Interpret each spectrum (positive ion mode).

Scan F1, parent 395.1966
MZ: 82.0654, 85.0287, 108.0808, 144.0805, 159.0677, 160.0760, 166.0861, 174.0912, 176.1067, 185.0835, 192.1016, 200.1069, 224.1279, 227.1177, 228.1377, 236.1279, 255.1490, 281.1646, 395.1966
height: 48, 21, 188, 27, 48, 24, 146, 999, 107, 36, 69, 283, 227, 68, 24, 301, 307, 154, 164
annotation: C5H8N+, -, C7H10N+, -, -, -, C9H12NO2+, C11H12NO+, C11H14NO+, -, C11H14NO2+, C13H14NO+, C12H18NO3+, C14H15N2O+, -, C13H18NO3+, C16H19N2O+, C18H21N2O+, precursor
-> Ion C23H27N2O4+, likely [M+H]+ of C23H26N2O4; structure open. It comes off at 31.8 min.

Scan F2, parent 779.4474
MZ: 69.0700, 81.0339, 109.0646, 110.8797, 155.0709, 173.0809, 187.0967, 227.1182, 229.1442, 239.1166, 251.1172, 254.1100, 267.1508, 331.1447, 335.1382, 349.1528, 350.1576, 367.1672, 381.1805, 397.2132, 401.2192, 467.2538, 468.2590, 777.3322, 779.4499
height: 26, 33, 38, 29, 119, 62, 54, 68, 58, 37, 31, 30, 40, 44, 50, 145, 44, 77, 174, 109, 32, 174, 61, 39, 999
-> By mass alone: 155.0709 C8H11O3+, 81.0339 C5H5O+, 69.0700 C5H9+. It comes off at 31.8 min.

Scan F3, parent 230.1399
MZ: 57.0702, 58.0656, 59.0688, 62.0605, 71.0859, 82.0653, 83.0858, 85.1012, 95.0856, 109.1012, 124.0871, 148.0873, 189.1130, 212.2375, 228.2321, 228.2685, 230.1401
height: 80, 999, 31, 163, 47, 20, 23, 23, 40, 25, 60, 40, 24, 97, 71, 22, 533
annotation: C4H9+, C3H8N+, -, -, C5H11+, -, -, -, -, -, C6H10N3+, C8H10N3+ (C4H6N2 lost), -, -, -, -, precursor
-> Ion formula probably C12H16N5+. It comes off at 31.8 min.
Chance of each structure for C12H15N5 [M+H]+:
- Cc1cc(C)nc(Nc2nc(C)cc(C)n2)n1 12%
- Cc1cc(Nc2cc(C)nc(C)n2)nc(C)n1 12%
- Cc1cc(Nc2nc(C)cc(C)n2)nc(C)n1 (in silico) 4%
- other 72%

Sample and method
Organism: Mitragyna speciosa
MS platform: Q Exactive Plus
Method: positive mode, Q Exactive Plus
Strain: red vein
Material: leaf
Project: Mitragyna speciosa alkaloid fraction from MeOH crude extract
